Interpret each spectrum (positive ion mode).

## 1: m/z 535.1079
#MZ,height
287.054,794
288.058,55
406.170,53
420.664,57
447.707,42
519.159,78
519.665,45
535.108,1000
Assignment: Ion C24H23O14+, likely [M+H]+ of C24H22O14; structure open. Retention time: 1.5 min.
Candidates, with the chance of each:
Luteolin 7-O-(6''-malonylglucoside), O=C(O)CC(=O)OCC1OC(Oc2cc(O)c3c(=O)cc(-c4ccc(O)c(O)c4)oc3c2)C(O)C(O)C1O as [M+H]+: 0.10
O=C(O)CC(=O)OCC1OC(Oc2cc3c(O)cc(O)cc3[o+]c2-c2ccc(O)c(O)c2)C(O)C(O)C1O as [M]+: 0.10
C=C(OO)C(=O)OCC1OC(Oc2cc3c(O)cc(O)cc3[o+]c2-c2ccc(O)c(O)c2)C(O)C(O)C1O as [M]+: 0.04
O=C(O)CC(=O)OCC1OC(Oc2cc(O)c3c(=O)c(O)c(-c4ccc(O)cc4)oc3c2)C(O)C(O)C1O as [M+H]+: 0.04
something else: 0.72
Annotated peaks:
287.054 C15H11O6+
535.108 C24H23O14+ precursor

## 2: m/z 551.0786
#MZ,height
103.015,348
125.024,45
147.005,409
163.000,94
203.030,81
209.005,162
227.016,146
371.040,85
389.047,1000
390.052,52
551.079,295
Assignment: [M+Na]+ of C25H20O13; a weak lead is O=C(C=Cc1ccc(O)c(O)c1)OC1C=C(C(=O)O)OC(C(=O)O)C1OC(=O)C=Cc1ccc(O)c(O)c1 or something close to it. Retention time: 1.6 min.
Candidates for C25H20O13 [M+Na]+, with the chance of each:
O=C(C=Cc1ccc(O)c(O)c1)OC1C=C(C(=O)O)OC(C(=O)O)C1OC(=O)C=Cc1ccc(O)c(O)c1: 0.33
something else: 0.67
Annotated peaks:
103.015 C5H4NaO+
125.024 C6H5O3+
147.005 C6H4NaO3+
163.000 C6H4NaO4+
203.030 C9H8NaO4+
209.005 C7H6NaO6+
227.016 C7H8NaO7+
371.040 C18H11O9+
551.079 C25H20NaO13+ precursor

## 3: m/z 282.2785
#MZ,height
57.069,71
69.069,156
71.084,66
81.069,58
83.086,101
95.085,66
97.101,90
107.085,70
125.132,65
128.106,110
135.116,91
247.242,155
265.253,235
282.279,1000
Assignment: A weak lead: FA 18:1 amide, C18H35NO, [M+H]+. Retention time: 4.5 min.
Annotated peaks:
57.069 C4H9+
69.069 C5H9+
71.084 C5H11+
81.069 C6H9+
83.086 C6H11+
95.085 C7H11+
97.101 C7H13+
107.085 C8H11+
125.132 C9H17+
128.106 C7H14NO+
135.116 C10H15+
247.242 C18H31+
265.253 C18H33O+
282.279 C18H36NO+ precursor

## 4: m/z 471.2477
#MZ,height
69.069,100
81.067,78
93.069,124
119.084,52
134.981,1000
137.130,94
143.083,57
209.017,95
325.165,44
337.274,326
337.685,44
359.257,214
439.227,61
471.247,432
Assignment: [M+Na]+ of C22H41O7P; a weak lead is CCCCCC=CCC=CCCCCCCCC(=O)OCC(O)COP(=O)(O)OC or something close to it. Retention time: 3.7 min.
Candidates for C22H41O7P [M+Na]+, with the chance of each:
CCCCCC=CCC=CCCCCCCCC(=O)OCC(O)COP(=O)(O)OC: 0.44
CCCCCC=CCC=CCCCCCCCC(=O)OC(CO)COP(=O)(O)OC (in silico): 0.06
something else: 0.50
Annotated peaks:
69.069 C5H9+
93.069 C7H9+
119.084 C9H11+
134.981 CH5NaO4P+
209.017 C4H11NaO6P+
337.274 C21H37O3+
359.257 C21H36NaO3+
471.247 C22H41NaO7P+ precursor

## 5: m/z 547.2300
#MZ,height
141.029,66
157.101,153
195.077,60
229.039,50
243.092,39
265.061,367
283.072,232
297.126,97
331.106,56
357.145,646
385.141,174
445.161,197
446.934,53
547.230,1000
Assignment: Ion formula probably C27H40KO9+. This ion alone may not settle the call. Retention time: 3.0 min.
Annotated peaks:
157.101 C12H13+
195.077 C9H16KO2+
265.061 C15H14KO2+
283.072 C15H16KO3+
357.145 C19H26KO4+
385.141 C20H26KO5+
445.161 C22H30KO7+
547.230 C27H40KO9+ precursor

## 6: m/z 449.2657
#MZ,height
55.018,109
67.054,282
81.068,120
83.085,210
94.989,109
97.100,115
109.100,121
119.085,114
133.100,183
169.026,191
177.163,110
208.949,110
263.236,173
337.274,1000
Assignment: Likely CCCCCC=CCC=CCCCCCCCC(=O)OCC(O)COP(=O)(O)OC or a close isomer (C22H41O7P, [M+H]+). Retention time: 3.3 min.
Candidates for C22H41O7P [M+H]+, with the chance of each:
CCCCCC=CCC=CCCCCCCCC(=O)OCC(O)COP(=O)(O)OC: 0.72
something else: 0.28
Annotated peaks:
55.018 C3H3O+
67.054 C5H7+
83.085 C6H11+
94.989 CH4O3P+
97.100 C7H13+
109.100 C8H13+
119.085 C9H11+
133.100 C10H13+
169.026 C4H10O5P+
177.163 C13H21+
263.236 C18H31O+
337.274 C21H37O3+

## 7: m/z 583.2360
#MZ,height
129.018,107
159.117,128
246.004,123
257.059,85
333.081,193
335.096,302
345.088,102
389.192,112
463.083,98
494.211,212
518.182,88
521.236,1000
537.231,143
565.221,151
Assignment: Losses from the precursor: CH2O2 to 537.231. Small ions: 159.117 C12H15+. No formula scored well. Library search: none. Retention time: 1.4 min.

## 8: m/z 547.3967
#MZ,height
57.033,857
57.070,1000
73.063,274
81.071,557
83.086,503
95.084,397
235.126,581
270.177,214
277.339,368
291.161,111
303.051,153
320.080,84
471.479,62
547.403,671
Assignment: Small ions: 83.086 C6H11+, 57.070 C4H9+, 57.033 C3H5O+. No formula scored well. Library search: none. Retention time: 9.2 min.

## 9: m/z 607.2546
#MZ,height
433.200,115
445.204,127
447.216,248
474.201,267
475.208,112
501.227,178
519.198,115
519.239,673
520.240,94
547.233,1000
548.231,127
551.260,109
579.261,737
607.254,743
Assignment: Ion formula probably C35H35N4O6+. Retention time: 4.1 min.
Annotated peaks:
474.201 C27H28N3O5+
519.198 C31H27N4O4+
519.239 C32H31N4O3+
547.233 C33H31N4O4+
548.231 C34H32N2O5+•
551.260 C33H35N4O4+
579.261 C34H35N4O5+
607.254 C35H35N4O6+ precursor

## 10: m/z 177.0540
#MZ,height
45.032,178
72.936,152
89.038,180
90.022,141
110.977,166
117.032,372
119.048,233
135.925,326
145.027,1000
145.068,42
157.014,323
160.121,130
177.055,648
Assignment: Composition C10H9O3+; not identified further. Retention time: 1.6 min.
Candidates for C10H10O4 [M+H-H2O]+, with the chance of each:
Methyl caffeate, COC(=O)C=Cc1ccc(O)c(O)c1: 0.29
something else: 0.71
Annotated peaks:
89.038 C7H5+
117.032 C8H5O+
119.048 C8H7O+
145.027 C9H5O2+
177.055 C10H9O3+ precursor

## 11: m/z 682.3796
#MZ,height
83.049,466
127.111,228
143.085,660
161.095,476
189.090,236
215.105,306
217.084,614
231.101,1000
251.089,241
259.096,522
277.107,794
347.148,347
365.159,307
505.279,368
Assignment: [M+NH4]+ of C35H52O12; a weak lead is CC=C(C)C(=O)OC1C(C)=C2C(C1OC(=O)CCCCCCC)C(C)(OC(C)=O)CC(OC(=O)C(C)CC)C1(O)C2OC(=O)C1(C)O or something close to it. Class: Carboxylic acids and derivatives. Retention time: 4.5 min.
Candidates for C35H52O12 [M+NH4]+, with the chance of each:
CC=C(C)C(=O)OC1C(C)=C2C(C1OC(=O)CCCCCCC)C(C)(OC(C)=O)CC(OC(=O)C(C)CC)C1(O)C2OC(=O)C1(C)O: 0.06
CC=C(C)C(=O)OC1C(C)=C2C(C1OC(=O)CCCC(C)CC)C(C)(OC(C)=O)CC(OC(=O)C(C)CC)C1(O)C2OC(=O)C1(C)O: 0.05
something else: 0.89
Annotated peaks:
83.049 C5H7O+
127.111 C8H15O+
143.085 C11H11+
161.095 C11H13O+
189.090 C12H13O2+
215.105 C14H15O2+
217.084 C13H13O3+
231.101 C14H15O3+
251.089 C13H15O5+
259.096 C15H15O4+
277.107 C15H17O5+
347.148 C19H23O6+
365.159 C19H25O7+
505.279 C28H41O8+

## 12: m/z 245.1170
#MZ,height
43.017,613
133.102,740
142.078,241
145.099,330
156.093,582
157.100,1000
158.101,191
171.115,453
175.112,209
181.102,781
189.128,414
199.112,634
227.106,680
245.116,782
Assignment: Ion C15H17O3+, likely [M+H]+ of C15H16O3; structure open. Retention time: 2.5 min.
Annotated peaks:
43.017 C2H3O+
142.078 C11H10+•
156.093 C12H12+•
157.100 C12H13+
175.112 C12H15O+
189.128 C13H17O+
199.112 C14H15O+
227.106 C15H15O2+
245.116 C15H17O3+ precursor

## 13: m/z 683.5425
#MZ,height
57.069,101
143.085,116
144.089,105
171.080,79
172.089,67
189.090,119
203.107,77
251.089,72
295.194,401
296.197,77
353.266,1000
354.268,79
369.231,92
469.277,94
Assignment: Small ions: 57.069 C4H9+. No formula scored well. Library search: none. Retention time: 4.5 min.

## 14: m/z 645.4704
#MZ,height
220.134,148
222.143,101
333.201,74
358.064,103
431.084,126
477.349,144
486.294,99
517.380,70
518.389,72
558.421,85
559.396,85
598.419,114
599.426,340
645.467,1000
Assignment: Ion formula probably C37H66NaO7+. This scan alone may not settle the call. Retention time: 6.8 min.

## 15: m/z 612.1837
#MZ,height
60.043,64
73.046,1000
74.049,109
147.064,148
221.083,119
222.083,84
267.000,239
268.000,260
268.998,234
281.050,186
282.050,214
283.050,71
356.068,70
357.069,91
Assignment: Likely siloxane background ion. Retention time: 8.8 min.

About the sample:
Species: Thapsia garganica
Preparation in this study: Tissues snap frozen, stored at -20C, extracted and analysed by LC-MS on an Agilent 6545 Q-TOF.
Data set: Thapsia Chemical Defense
Tags: Thapsia, Chemical defense, Thapsigargin, Nortrilobolide
Repository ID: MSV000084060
